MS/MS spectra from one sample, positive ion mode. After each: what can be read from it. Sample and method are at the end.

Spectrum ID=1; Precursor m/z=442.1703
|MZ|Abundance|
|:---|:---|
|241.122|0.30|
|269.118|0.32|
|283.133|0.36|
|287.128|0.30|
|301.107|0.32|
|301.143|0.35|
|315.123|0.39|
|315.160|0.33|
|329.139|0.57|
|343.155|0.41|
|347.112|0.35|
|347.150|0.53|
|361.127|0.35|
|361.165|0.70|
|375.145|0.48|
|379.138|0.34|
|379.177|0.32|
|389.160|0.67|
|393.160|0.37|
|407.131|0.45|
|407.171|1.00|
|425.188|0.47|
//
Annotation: Likely formula C20H24O10 ([M+NH4]+, ion C20H28NO10+). Retention 346 s.

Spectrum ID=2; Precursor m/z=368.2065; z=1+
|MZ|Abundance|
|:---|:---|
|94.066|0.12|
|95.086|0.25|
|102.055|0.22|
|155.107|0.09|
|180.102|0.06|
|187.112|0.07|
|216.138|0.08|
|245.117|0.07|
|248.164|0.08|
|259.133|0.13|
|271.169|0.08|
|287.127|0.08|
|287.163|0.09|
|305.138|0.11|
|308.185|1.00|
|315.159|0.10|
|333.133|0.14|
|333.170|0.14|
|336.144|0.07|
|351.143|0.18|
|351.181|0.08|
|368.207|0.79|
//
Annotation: Likely formula C19H29NO6 ([M+H]+, ion C19H30NO6+). Estimated probability 0.79. Retention 348 s.
Peak assignments: 368.207 precursor | 351.181 C19H27O6+ (loss of NH3) | 333.170 C19H25O5+ (loss of H2O + NH3) | 315.159 C19H23O4+ (loss of 2 H2O + NH3) | 308.185 C17H26NO4+ (loss of C2H4O2) | 259.133 C16H19O3+ (loss of C3H11NO3) | 216.138 C14H18NO+ (loss of C5H12O5) | 187.112 C13H15O+ (loss of C6H15NO5) | 180.102 C10H14NO2+ (loss of C9H16O4) | 155.107 C9H15O2+ | 102.055 C4H8NO2+ | 95.086 C7H11+ | 94.066 C6H8N+

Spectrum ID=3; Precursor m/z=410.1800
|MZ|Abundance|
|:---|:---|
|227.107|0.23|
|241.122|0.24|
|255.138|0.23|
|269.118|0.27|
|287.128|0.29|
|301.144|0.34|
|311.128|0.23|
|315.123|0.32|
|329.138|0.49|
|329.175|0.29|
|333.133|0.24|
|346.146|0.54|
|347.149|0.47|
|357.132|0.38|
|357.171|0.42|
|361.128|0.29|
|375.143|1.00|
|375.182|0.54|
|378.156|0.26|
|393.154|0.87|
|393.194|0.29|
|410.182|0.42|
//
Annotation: Ion formula C20H28NO8+; adduct and structure open. Estimated probability 0.99. Retention 354 s.
Peak assignments: 410.182 precursor | 393.154 C20H25O8+ (loss of NH3) | 378.156 C19H24NO7+ (loss of CH4O) | 361.128 C19H21O7+ (loss of CH7NO) | 347.149 C19H23O6+ (loss of CH5NO2) | 333.133 C18H21O6+ (loss of C2H7NO2) | 329.138 C19H21O5+ (loss of CH7NO3) | 315.123 C18H19O5+ (loss of C2H9NO3) | 311.128 C19H19O4+ (loss of CH9NO4) | 301.144 C18H21O4+ (loss of C2H7NO4) | 287.128 C17H19O4+ (loss of C3H9NO4) | 269.118 C17H17O3+ (loss of C3H11NO5) | 255.138 C17H19O2+ (loss of C3H9NO6) | 241.122 C16H17O2+ (loss of C4H11NO6) | 227.107 C15H15O2+ (loss of C5H13NO6)

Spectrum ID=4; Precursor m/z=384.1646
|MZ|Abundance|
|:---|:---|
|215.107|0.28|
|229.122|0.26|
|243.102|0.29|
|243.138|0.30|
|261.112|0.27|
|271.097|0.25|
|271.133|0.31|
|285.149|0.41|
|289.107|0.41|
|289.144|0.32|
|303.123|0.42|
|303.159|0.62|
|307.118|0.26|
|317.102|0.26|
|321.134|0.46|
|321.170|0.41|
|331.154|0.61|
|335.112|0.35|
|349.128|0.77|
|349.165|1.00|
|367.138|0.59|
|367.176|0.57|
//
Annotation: Likely formula C18H22O8 ([M+NH4]+, ion C18H26NO8+). Estimated probability 0.99. Retention 357 s.
Peak assignments: 367.138 C18H23O8+ (loss of NH3) | 349.128 C18H21O7+ (loss of H2O + NH3) | 335.112 C17H19O7+ (loss of CH7NO) | 321.134 C17H21O6+ (loss of CH5NO2) | 317.102 C17H17O6+ (loss of CH9NO2) | 307.118 C16H19O6+ (loss of C2H7NO2) | 303.123 C17H19O5+ (loss of CH7NO3) | 289.144 C17H21O4+ (loss of CH5NO4) | 289.107 C16H17O5+ (loss of C2H9NO3) | 271.133 C17H19O3+ (loss of CH7NO5) | 271.097 C16H15O4+ (loss of C2H11NO4) | 261.112 C15H17O4+ (loss of C3H9NO4) | 243.138 C16H19O2+ (loss of C2H7NO6) | 243.102 C15H15O3+ (loss of C3H11NO5) | 229.122 C15H17O2+ (loss of C3H9NO6) | 215.107 C14H15O2+ (loss of C4H11NO6)

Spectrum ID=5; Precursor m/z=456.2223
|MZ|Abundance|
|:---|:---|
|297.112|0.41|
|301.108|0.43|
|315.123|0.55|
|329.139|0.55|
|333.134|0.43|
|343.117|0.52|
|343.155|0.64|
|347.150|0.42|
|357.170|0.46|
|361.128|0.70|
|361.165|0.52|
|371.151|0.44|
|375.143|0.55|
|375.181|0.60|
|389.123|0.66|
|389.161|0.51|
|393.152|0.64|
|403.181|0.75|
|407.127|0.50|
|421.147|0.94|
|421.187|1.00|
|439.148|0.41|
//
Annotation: Likely formula C22H30O9 ([M+NH4]+, ion C22H34NO9+). Retention 363 s.

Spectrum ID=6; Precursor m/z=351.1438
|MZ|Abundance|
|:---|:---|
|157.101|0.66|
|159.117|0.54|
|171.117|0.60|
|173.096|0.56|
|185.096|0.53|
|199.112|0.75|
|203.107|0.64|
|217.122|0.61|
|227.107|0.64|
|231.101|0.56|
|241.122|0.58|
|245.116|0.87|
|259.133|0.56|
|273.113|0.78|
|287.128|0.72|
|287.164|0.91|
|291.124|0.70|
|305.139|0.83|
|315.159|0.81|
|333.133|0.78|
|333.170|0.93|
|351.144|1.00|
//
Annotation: Likely formula C18H22O7 ([M+H]+, ion C18H23O7+). Estimated probability 0.86. Retention 363 s.
Peak assignments: 351.144 precursor | 333.133 C18H21O6+ (loss of H2O) | 305.139 C17H21O5+ (loss of CH2O2) | 291.124 C16H19O5+ (loss of C2H4O2) | 287.128 C17H19O4+ (loss of CH2O2 + H2O) | 273.113 C16H17O4+ (loss of C2H6O3) | 259.133 C16H19O3+ (loss of C2H4O4) | 241.122 C16H17O2+ (loss of C2H6O5) | 231.101 C14H15O3+ (loss of C4H8O4) | 227.107 C15H15O2+ (loss of C3H8O5) | 217.122 C14H17O2+ (loss of C4H6O5) | 203.107 C13H15O2+ (loss of C5H8O5) | 199.112 C14H15O+ (loss of C4H8O6) | 185.096 C13H13O+ (loss of C5H10O6) | 171.117 C13H15+ (loss of C5H8O7) | 159.117 C12H15+ (loss of C6H8O7)

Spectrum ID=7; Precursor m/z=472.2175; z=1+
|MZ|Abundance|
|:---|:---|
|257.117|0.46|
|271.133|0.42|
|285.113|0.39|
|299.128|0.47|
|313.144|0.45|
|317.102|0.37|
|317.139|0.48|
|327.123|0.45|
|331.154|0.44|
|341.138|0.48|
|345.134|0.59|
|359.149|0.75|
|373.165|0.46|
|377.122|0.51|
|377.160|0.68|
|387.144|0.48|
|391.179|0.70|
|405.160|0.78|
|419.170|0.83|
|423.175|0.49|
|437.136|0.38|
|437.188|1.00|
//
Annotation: Likely formula C22H30O10 ([M+NH4]+, ion C22H34NO10+). Retention 363 s.

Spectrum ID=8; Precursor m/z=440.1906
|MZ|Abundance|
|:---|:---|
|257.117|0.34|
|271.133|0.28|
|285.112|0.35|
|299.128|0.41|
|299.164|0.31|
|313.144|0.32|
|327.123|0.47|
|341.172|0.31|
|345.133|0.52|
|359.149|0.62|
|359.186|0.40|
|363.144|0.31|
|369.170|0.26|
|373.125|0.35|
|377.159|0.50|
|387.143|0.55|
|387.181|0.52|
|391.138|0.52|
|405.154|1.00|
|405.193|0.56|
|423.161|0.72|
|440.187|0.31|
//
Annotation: Likely formula C21H26O9 ([M+NH4]+, ion C21H30NO9+). Estimated probability 0.98. Retention 365 s.
Peak assignments: 377.159 C20H25O7+ (loss of CH5NO2) | 363.144 C19H23O7+ (loss of C2H7NO2) | 359.149 C20H23O6+ (loss of CH7NO3) | 345.133 C19H21O6+ (loss of C2H9NO3) | 327.123 C19H19O5+ (loss of C2H11NO4) | 313.144 C19H21O4+ (loss of C2H9NO5) | 299.164 C19H23O3+ (loss of C2H7NO6) | 299.128 C18H19O4+ (loss of C3H11NO5) | 271.133 C17H19O3+ (loss of C4H11NO6) | 257.117 C16H17O3+ (loss of C5H13NO6)

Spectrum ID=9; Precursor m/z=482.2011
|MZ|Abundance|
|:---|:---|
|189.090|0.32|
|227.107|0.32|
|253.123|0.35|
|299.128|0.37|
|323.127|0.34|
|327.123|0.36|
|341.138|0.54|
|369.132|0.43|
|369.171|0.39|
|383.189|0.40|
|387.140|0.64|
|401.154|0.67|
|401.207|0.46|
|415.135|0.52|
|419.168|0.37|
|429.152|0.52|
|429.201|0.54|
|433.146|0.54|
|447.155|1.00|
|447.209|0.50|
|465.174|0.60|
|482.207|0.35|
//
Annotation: Ion formula C23H32NO10+; adduct and structure open. Retention 366 s.

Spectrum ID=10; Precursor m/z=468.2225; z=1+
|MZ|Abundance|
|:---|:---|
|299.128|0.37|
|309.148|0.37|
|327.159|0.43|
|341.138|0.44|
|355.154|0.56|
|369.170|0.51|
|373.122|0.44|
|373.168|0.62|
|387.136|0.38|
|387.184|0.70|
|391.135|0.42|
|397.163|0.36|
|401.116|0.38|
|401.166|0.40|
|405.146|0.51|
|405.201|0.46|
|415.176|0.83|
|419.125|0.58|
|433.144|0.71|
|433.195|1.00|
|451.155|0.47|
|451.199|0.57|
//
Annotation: Ion formula C23H34NO9+; adduct and structure open. Retention 366 s.

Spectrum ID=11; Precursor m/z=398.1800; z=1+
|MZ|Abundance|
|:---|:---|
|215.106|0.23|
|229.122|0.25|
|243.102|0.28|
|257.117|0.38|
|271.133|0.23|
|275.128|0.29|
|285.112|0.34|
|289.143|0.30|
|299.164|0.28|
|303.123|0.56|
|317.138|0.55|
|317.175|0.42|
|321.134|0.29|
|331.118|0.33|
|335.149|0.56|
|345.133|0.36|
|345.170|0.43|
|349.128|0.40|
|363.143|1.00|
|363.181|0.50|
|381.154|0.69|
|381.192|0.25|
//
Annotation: Likely formula C19H24O8 ([M+NH4]+, ion C19H28NO8+). Estimated probability 0.99. Retention 369 s.
Peak assignments: 381.154 C19H25O8+ (loss of NH3) | 349.128 C18H21O7+ (loss of CH7NO) | 335.149 C18H23O6+ (loss of CH5NO2) | 331.118 C18H19O6+ (loss of CH9NO2) | 321.134 C17H21O6+ (loss of C2H7NO2) | 317.138 C18H21O5+ (loss of CH7NO3) | 303.123 C17H19O5+ (loss of C2H9NO3) | 289.143 C17H21O4+ (loss of C2H7NO4) | 285.112 C17H17O4+ (loss of C2H11NO4) | 275.128 C16H19O4+ (loss of C3H9NO4) | 271.133 C17H19O3+ (loss of C2H9NO5) | 257.117 C16H17O3+ (loss of C3H11NO5) | 229.122 C15H17O2+ (loss of C4H11NO6) | 215.106 C14H15O2+ (loss of C5H13NO6)

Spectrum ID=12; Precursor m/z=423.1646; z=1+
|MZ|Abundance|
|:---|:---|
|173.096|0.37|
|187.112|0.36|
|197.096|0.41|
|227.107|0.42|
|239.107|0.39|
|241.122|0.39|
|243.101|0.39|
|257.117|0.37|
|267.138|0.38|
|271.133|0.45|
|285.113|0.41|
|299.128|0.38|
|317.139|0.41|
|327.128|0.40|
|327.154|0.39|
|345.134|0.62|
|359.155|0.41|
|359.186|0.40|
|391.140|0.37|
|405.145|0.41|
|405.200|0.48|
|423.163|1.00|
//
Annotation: Likely formula C21H26O9 ([M+H]+, ion C21H27O9+). Estimated probability 0.81. Retention 370 s.
Peak assignments: 423.163 precursor | 391.140 C20H23O8+ (loss of CH4O) | 345.134 C19H21O6+ (loss of C2H6O3) | 317.139 C18H21O5+ (loss of C3H6O4) | 299.128 C18H19O4+ (loss of C3H8O5) | 285.113 C17H17O4+ (loss of C4H10O5) | 271.133 C17H19O3+ (loss of C4H8O6) | 267.138 C18H19O2+ (loss of C3H8O7) | 257.117 C16H17O3+ (loss of C5H10O6) | 241.122 C16H17O2+ (loss of C5H10O7) | 239.107 C16H15O2+ (loss of C5H12O7) | 227.107 C15H15O2+ (loss of C6H12O7) | 197.096 C14H13O+ | 187.112 C13H15O+

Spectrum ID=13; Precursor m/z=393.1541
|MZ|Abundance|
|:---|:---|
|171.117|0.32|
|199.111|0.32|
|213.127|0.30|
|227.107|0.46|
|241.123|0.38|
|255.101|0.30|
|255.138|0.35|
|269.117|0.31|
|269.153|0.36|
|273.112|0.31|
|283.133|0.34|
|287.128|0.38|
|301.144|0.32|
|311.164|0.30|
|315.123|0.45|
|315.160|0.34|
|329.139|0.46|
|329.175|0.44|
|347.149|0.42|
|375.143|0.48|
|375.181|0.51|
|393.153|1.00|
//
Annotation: Likely formula C20H24O8 ([M+H]+, ion C20H25O8+). Estimated probability 0.90. Retention 370 s.
Peak assignments: 393.153 precursor | 347.149 C19H23O6+ (loss of CH2O2) | 329.139 C19H21O5+ (loss of CH2O2 + H2O) | 315.160 C19H23O4+ (loss of CH2O4) | 315.123 C18H19O5+ (loss of C2H6O3) | 301.144 C18H21O4+ (loss of C2H4O4) | 287.128 C17H19O4+ (loss of C3H6O4) | 283.133 C18H19O3+ (loss of C2H6O5) | 273.112 C16H17O4+ (loss of C4H8O4) | 269.117 C17H17O3+ (loss of C3H8O5) | 255.138 C17H19O2+ (loss of C3H6O6) | 241.123 C16H17O2+ (loss of C4H8O6) | 227.107 C15H15O2+ (loss of C5H10O6) | 213.127 C15H17O+ (loss of C5H8O7) | 199.111 C14H15O+ (loss of C6H10O7) | 171.117 C13H15+

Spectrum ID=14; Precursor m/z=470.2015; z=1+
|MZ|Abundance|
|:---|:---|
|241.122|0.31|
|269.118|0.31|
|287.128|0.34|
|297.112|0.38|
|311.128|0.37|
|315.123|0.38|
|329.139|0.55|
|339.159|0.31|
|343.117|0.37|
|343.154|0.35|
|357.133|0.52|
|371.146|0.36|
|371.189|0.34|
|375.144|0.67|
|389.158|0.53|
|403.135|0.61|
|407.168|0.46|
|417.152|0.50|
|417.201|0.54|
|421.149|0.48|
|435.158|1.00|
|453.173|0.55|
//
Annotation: Ion formula C22H32NO10+; adduct and structure open. Estimated probability 1.00. Retention 372 s.
Peak assignments: 421.149 C21H25O9+ (loss of CH7NO) | 417.201 C19H31NO9+• | 375.144 C20H23O7+ (loss of C2H9NO3) | 357.133 C20H21O6+ (loss of C2H11NO4) | 343.154 C20H23O5+ (loss of C2H9NO5) | 343.117 C19H19O6+ (loss of C3H13NO4) | 339.159 C21H23O4+ (loss of CH9NO6) | 329.139 C19H21O5+ (loss of C3H11NO5) | 311.128 C19H19O4+ (loss of C3H13NO6) | 287.128 C17H19O4+ (loss of C5H13NO6) | 241.122 C16H17O2+

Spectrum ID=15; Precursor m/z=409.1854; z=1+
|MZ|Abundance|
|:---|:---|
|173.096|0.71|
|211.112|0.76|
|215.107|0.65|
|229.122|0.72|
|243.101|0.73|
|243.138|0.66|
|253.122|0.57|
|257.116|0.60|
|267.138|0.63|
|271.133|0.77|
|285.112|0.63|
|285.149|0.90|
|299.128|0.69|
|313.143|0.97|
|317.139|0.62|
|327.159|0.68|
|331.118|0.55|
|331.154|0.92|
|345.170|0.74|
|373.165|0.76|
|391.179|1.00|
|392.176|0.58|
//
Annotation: Likely formula C21H28O8 ([M+H]+, ion C21H29O8+). Estimated probability 0.93. Retention 375 s.
Peak assignments: 373.165 C21H25O6+ (loss of 2 H2O) | 345.170 C20H25O5+ (loss of CH2O2 + H2O) | 331.154 C19H23O5+ (loss of C2H6O3) | 331.118 C18H19O6+ (loss of C3H10O2) | 327.159 C20H23O4+ (loss of CH6O4) | 317.139 C18H21O5+ (loss of C3H8O3) | 313.143 C19H21O4+ (loss of C2H8O4) | 299.128 C18H19O4+ (loss of C3H10O4) | 285.149 C18H21O3+ (loss of C3H8O5) | 271.133 C17H19O3+ (loss of C4H10O5) | 267.138 C18H19O2+ (loss of C3H10O6) | 243.138 C16H19O2+ (loss of C5H10O6) | 243.101 C15H15O3+ (loss of C6H14O5) | 215.107 C14H15O2+ (loss of C7H14O6) | 211.112 C15H15O+ (loss of C6H14O7)

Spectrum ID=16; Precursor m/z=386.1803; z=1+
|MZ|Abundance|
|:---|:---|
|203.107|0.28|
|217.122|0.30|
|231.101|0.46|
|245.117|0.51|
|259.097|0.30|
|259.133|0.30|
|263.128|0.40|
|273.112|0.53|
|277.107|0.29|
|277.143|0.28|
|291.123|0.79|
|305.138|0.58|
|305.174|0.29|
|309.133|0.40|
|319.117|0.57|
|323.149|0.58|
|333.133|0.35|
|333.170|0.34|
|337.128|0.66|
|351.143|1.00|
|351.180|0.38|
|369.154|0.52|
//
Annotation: Likely formula C18H24O8 ([M+NH4]+, ion C18H28NO8+). Estimated probability 0.99. Retention 382 s.
Peak assignments: 369.154 C18H25O8+ (loss of NH3) | 337.128 C17H21O7+ (loss of CH7NO) | 333.133 C18H21O6+ (loss of 2 H2O + NH3) | 323.149 C17H23O6+ (loss of CH5NO2) | 319.117 C17H19O6+ (loss of CH9NO2) | 309.133 C16H21O6+ (loss of C2H7NO2) | 305.138 C17H21O5+ (loss of CH7NO3) | 291.123 C16H19O5+ (loss of C2H9NO3) | 277.143 C16H21O4+ (loss of C2H7NO4) | 277.107 C15H17O5+ (loss of C3H11NO3) | 273.112 C16H17O4+ (loss of C2H11NO4) | 263.128 C15H19O4+ (loss of C3H9NO4) | 259.133 C16H19O3+ (loss of C2H9NO5) | 259.097 C15H15O4+ (loss of C3H13NO4) | 245.117 C15H17O3+ (loss of C3H11NO5) | 217.122 C14H17O2+ (loss of C4H11NO6) | 203.107 C13H15O2+ (loss of C5H13NO6)

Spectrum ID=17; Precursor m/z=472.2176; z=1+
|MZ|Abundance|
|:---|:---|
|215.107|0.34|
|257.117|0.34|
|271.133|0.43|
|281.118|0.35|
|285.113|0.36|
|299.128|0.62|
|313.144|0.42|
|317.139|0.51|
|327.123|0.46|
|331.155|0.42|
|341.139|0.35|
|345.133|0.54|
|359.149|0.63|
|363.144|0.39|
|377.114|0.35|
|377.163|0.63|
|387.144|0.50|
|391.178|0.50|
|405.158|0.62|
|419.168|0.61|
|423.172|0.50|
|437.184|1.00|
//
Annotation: Ion formula C22H34NO10+; adduct and structure open. Retention 384 s.

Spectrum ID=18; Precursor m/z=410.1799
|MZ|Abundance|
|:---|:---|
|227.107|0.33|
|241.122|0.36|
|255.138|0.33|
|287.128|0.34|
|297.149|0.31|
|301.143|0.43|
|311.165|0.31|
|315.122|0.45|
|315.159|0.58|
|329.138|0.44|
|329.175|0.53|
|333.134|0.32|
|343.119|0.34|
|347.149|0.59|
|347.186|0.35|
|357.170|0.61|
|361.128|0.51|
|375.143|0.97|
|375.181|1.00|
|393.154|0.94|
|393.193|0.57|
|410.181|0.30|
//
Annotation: Ion formula C20H28NO8+; adduct and structure open. Estimated probability 0.99. Retention 390 s.
Peak assignments: 410.181 precursor | 361.128 C19H21O7+ (loss of CH7NO) | 347.149 C19H23O6+ (loss of CH5NO2) | 343.119 C19H19O6+ (loss of CH9NO2) | 333.134 C18H21O6+ (loss of C2H7NO2) | 329.138 C19H21O5+ (loss of CH7NO3) | 315.159 C19H23O4+ (loss of CH5NO4) | 315.122 C18H19O5+ (loss of C2H9NO3) | 301.143 C18H21O4+ (loss of C2H7NO4) | 297.149 C19H21O3+ (loss of CH7NO5) | 287.128 C17H19O4+ (loss of C3H9NO4) | 255.138 C17H19O2+ (loss of C3H9NO6) | 241.122 C16H17O2+ (loss of C4H11NO6) | 227.107 C15H15O2+ (loss of C5H13NO6)

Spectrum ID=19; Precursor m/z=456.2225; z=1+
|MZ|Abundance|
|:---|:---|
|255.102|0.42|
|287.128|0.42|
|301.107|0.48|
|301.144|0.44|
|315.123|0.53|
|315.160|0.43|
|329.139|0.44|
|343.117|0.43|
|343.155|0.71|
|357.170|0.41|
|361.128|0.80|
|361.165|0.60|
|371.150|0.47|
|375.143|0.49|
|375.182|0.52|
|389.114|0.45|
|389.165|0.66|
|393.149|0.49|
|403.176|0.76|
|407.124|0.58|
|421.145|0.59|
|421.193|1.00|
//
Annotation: Ion formula C22H34NO9+; adduct and structure open. Retention 391 s.

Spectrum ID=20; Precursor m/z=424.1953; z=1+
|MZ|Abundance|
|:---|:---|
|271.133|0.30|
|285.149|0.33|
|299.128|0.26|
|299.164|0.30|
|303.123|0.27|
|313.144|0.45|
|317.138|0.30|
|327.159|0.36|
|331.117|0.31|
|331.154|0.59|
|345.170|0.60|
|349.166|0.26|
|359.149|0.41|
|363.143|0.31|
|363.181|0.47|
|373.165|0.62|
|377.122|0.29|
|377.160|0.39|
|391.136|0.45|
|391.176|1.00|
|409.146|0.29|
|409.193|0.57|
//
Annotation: Likely metal adduct ion. Estimated probability 0.71. Retention 392 s.

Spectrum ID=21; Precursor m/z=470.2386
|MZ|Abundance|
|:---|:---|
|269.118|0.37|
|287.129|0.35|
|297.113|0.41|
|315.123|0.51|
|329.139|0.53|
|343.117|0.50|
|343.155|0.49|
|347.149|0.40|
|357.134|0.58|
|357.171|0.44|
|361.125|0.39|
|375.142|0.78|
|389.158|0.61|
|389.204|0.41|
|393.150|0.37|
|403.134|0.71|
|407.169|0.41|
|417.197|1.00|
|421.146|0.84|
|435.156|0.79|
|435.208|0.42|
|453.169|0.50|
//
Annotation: Ion formula C23H36NO9+; adduct and structure open. Retention 397 s.

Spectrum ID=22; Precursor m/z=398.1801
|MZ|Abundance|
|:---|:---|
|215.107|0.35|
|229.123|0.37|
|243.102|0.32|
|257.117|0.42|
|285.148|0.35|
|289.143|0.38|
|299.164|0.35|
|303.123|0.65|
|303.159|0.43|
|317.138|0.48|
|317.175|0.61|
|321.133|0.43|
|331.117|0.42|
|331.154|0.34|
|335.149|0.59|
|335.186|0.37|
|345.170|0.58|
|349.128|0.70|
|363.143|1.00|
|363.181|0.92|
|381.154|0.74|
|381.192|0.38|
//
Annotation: Likely formula C19H24O8 ([M+NH4]+, ion C19H28NO8+). Estimated probability 0.97. Retention 400 s.
Peak assignments: 381.154 C19H25O8+ (loss of NH3) | 349.128 C18H21O7+ (loss of CH7NO) | 335.149 C18H23O6+ (loss of CH5NO2) | 331.117 C18H19O6+ (loss of CH9NO2) | 321.133 C17H21O6+ (loss of C2H7NO2) | 317.138 C18H21O5+ (loss of CH7NO3) | 303.159 C18H23O4+ (loss of CH5NO4) | 303.123 C17H19O5+ (loss of C2H9NO3) | 289.143 C17H21O4+ (loss of C2H7NO4) | 285.148 C18H21O3+ (loss of CH7NO5) | 257.117 C16H17O3+ (loss of C3H11NO5) | 229.123 C15H17O2+ (loss of C4H11NO6) | 215.107 C14H15O2+ (loss of C5H13NO6)

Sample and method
Source given for the study: environmental samples
Acquired on: Q Exactive
Preparation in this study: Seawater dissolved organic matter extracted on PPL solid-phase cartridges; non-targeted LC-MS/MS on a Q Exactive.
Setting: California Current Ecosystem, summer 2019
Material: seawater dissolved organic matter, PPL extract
Extract: PPL solid-phase extraction
Data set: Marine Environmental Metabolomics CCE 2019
